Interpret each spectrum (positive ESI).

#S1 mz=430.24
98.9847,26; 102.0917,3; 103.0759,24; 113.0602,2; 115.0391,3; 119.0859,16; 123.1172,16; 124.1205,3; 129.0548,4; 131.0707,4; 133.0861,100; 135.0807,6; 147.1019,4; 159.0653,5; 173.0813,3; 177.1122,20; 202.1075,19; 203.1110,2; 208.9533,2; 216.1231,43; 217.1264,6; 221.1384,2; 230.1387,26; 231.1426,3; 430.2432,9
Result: Small ions: 135.0807 C9H11O+, 123.1172 C9H15+, 119.0859 C9H11+, 103.0759 C5H11O2+. RT 3.6 min.

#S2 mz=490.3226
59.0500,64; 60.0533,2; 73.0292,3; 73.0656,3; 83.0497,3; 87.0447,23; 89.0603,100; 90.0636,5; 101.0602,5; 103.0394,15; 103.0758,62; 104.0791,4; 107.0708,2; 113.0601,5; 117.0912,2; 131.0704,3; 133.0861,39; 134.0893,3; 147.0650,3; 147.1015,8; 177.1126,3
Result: Small ions: 103.0758 C5H11O2+, 103.0394 C4H7O3+, 101.0602 C5H9O2+, 89.0603 C4H9O2+, 87.0447 C4H7O2+, 59.0500 C3H7O+. Commonly read as 89.0603 (polyethylene glycol unit), though other structures fit. RT 3.6 min.

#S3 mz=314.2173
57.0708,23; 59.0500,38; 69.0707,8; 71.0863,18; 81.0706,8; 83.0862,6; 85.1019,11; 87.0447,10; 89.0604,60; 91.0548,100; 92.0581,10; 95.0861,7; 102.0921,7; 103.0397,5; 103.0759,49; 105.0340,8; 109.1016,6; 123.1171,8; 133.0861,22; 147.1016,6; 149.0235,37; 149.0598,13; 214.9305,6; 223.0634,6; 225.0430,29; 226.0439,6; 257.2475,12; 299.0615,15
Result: Small ions: 109.1016 C8H13+, 103.0759 C5H11O2+, 103.0397 C4H7O3+, 102.0921 C5H12NO+, 95.0861 C7H11+, 91.0548 C7H7+, 89.0604 C4H9O2+, 87.0447 C4H7O2+, 85.1019 C6H13+, 83.0862 C6H11+, 81.0706 C6H9+, 71.0863 C5H11+, 69.0707 C5H9+. Commonly read as 91.0548 (benzyl or tropylium), 89.0604 (polyethylene glycol unit), though other structures fit. RT 3.6 min.

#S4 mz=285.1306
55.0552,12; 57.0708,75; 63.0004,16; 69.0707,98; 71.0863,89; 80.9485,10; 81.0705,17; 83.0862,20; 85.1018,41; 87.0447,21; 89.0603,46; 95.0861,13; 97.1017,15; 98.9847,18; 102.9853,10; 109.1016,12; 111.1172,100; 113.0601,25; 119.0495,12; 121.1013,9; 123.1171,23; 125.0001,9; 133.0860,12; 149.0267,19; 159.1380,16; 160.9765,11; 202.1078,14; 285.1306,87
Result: Small ions: 123.1171 C9H15+, 121.1013 C9H13+, 113.0601 C6H9O2+, 111.1172 C8H15+, 109.1016 C8H13+, 97.1017 C7H13+, 95.0861 C7H11+, 89.0603 C4H9O2+, 87.0447 C4H7O2+, 85.1018 C6H13+, 83.0862 C6H11+, 81.0705 C6H9+, 71.0863 C5H11+, 69.0707 C5H9+. Commonly read as 89.0603 (polyethylene glycol unit), though other structures fit. RT 3.6 min.

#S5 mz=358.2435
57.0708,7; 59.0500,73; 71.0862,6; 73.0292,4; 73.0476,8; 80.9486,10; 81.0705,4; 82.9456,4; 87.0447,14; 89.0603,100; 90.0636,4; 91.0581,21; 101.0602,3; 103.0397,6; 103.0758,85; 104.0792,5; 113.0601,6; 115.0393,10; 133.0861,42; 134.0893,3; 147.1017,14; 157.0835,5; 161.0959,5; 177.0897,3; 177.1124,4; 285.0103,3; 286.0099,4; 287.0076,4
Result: Small ions: 115.0393 C5H7O3+, 113.0601 C6H9O2+, 103.0758 C5H11O2+, 103.0397 C4H7O3+, 89.0603 C4H9O2+, 87.0447 C4H7O2+, 71.0862 C5H11+. Commonly read as 89.0603 (polyethylene glycol unit), though other structures fit. RT 3.6 min.

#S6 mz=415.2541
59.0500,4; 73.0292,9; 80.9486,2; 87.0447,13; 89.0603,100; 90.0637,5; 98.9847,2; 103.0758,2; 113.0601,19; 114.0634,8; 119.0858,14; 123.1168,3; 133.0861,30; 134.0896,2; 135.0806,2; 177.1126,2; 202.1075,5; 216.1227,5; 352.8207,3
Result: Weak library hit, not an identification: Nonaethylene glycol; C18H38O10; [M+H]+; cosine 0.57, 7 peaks. Small ions: 119.0858 C9H11+, 113.0601 C6H9O2+, 89.0603 C4H9O2+, 87.0447 C4H7O2+, 73.0292 C3H5O2+. Commonly read as 89.0603 (polyethylene glycol unit), though other structures fit. RT 3.6 min.

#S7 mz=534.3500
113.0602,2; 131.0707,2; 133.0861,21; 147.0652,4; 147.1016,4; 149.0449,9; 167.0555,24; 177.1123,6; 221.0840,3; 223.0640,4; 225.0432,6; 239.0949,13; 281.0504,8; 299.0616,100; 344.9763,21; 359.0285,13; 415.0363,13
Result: Reads as siloxane background ion. Estimated probability 0.95. RT 3.6 min.

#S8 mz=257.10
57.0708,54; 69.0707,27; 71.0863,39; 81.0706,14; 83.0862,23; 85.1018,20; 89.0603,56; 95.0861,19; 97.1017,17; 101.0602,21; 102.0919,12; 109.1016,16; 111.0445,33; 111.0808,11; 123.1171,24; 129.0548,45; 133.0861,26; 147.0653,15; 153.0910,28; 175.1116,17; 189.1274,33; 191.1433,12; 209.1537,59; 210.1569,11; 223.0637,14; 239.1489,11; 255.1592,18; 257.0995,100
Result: The ion at 129.0548 would be the monomer if this is a proton-bound dimer. Small ions: 129.0548 C6H9O3+, 111.0808 C7H11O+, 102.0919 C5H12NO+, 101.0602 C5H9O2+, 97.1017 C7H13+, 95.0861 C7H11+, 89.0603 C4H9O2+, 85.1018 C6H13+, 83.0862 C6H11+, 81.0706 C6H9+, 71.0863 C5H11+, 69.0707 C5H9+. Commonly read as 89.0603 (polyethylene glycol unit), though other structures fit. RT 3.6 min.

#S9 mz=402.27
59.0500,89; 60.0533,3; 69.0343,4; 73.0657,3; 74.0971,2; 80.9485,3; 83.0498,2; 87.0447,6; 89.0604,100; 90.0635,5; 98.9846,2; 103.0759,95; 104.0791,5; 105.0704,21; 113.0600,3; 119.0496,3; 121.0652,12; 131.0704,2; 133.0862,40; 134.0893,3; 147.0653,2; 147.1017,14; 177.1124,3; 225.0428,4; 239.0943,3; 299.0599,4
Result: Small ions: 121.0652 C8H9O+, 105.0704 C8H9+, 103.0759 C5H11O2+, 89.0604 C4H9O2+, 87.0447 C4H7O2+. Commonly read as 89.0604 (polyethylene glycol unit), though other structures fit. RT 3.7 min.

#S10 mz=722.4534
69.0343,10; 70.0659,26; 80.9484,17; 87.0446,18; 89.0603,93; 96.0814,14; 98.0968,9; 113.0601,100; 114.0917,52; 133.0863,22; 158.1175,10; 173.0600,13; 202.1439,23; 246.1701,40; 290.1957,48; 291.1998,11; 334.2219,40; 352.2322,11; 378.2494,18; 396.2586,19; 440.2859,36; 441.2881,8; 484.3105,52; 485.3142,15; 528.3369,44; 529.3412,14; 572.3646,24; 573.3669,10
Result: Small ions: 114.0917 C6H12NO+, 113.0601 C6H9O2+, 98.0968 C6H12N+, 96.0814 C6H10N+, 89.0603 C4H9O2+, 87.0446 C4H7O2+, 70.0659 C4H8N+, 69.0343 C4H5O+. Commonly read as 89.0603 (polyethylene glycol unit), 70.0659 (proline immonium), though other structures fit. RT 3.6 min.

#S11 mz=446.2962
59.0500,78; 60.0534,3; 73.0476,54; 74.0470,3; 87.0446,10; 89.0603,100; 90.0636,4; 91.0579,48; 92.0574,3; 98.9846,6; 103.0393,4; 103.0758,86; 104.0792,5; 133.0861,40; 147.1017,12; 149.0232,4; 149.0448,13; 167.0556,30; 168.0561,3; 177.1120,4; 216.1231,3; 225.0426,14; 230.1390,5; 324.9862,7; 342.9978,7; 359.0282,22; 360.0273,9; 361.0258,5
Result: Small ions: 103.0758 C5H11O2+, 89.0603 C4H9O2+, 87.0446 C4H7O2+, 59.0500 C3H7O+. Commonly read as 89.0603 (polyethylene glycol unit), though other structures fit. RT 3.6 min.

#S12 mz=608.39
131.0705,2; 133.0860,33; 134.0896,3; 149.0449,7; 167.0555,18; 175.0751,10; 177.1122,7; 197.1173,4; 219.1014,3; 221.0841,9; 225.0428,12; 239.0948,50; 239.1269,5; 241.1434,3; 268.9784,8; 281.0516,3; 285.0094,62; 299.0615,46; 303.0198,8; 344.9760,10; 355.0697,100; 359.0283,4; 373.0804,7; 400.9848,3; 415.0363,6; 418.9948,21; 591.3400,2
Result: Reads as siloxane background ion. Estimated probability 0.95. RT 3.7 min.

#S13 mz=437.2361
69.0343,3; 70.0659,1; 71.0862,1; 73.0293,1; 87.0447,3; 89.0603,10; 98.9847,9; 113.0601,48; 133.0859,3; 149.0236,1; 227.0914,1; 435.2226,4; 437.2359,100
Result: Small ions: 113.0601 C6H9O2+, 89.0603 C4H9O2+, 87.0447 C4H7O2+, 69.0343 C4H5O+. Commonly read as 89.0603 (polyethylene glycol unit), though other structures fit. RT 3.6 min.

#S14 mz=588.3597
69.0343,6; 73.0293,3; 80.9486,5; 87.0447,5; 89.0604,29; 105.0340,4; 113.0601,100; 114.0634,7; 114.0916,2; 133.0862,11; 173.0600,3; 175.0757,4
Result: Small ions: 113.0601 C6H9O2+, 89.0604 C4H9O2+, 87.0447 C4H7O2+, 69.0343 C4H5O+. Commonly read as 89.0604 (polyethylene glycol unit), though other structures fit. RT 3.7 min.

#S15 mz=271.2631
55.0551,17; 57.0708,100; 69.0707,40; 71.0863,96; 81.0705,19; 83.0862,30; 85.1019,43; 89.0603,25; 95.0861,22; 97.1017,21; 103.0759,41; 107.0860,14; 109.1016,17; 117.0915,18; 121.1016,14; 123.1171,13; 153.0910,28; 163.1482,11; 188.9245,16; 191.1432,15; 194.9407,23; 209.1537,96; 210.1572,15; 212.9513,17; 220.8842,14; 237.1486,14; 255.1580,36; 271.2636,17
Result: Small ions: 117.0915 C6H13O2+, 103.0759 C5H11O2+, 97.1017 C7H13+, 89.0603 C4H9O2+, 85.1019 C6H13+, 83.0862 C6H11+, 71.0863 C5H11+, 69.0707 C5H9+. Commonly read as 89.0603 (polyethylene glycol unit), though other structures fit. RT 3.6 min.

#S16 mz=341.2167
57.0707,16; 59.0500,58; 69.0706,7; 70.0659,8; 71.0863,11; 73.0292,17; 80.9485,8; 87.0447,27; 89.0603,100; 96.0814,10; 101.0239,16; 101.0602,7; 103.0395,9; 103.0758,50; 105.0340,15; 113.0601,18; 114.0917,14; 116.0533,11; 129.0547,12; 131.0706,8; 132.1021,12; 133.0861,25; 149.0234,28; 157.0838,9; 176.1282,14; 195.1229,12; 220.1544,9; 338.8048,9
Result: Small ions: 132.1021 C6H14NO2+, 131.0706 C6H11O3+, 114.0917 C6H12NO+, 113.0601 C6H9O2+, 103.0758 C5H11O2+, 103.0395 C4H7O3+, 101.0602 C5H9O2+, 101.0239 C4H5O3+, 96.0814 C6H10N+, 89.0603 C4H9O2+, 87.0447 C4H7O2+, 73.0292 C3H5O2+, 71.0863 C5H11+, 70.0659 C4H8N+, 69.0706 C5H9+. Commonly read as 89.0603 (polyethylene glycol unit), though other structures fit. RT 3.6 min.

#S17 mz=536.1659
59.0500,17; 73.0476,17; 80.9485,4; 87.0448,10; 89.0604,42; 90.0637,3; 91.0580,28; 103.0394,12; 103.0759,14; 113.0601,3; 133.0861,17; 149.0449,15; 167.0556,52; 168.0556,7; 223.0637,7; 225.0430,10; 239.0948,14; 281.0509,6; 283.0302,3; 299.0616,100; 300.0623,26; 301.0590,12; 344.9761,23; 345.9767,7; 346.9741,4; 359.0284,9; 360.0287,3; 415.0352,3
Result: Small ions: 103.0759 C5H11O2+, 103.0394 C4H7O3+, 89.0604 C4H9O2+, 87.0448 C4H7O2+, 59.0500 C3H7O+. Commonly read as 89.0604 (polyethylene glycol unit), though other structures fit. RT 3.7 min.

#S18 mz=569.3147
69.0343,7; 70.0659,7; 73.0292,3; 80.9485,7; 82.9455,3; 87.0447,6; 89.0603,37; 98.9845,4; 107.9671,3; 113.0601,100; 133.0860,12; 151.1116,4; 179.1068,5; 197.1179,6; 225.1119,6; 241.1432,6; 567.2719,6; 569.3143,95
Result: Small ions: 113.0601 C6H9O2+, 89.0603 C4H9O2+, 87.0447 C4H7O2+, 70.0659 C4H8N+, 69.0343 C4H5O+. Commonly read as 89.0603 (polyethylene glycol unit), though other structures fit. RT 3.6 min.

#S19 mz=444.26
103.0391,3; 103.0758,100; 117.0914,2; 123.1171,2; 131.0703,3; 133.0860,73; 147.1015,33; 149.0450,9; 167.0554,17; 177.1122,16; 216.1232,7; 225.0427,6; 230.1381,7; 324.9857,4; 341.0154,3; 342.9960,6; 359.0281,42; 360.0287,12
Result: Reads as siloxane background ion. Estimated probability 0.95. RT 3.7 min.

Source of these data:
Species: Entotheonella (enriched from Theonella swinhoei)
Instrument: Q Exactive
Preparation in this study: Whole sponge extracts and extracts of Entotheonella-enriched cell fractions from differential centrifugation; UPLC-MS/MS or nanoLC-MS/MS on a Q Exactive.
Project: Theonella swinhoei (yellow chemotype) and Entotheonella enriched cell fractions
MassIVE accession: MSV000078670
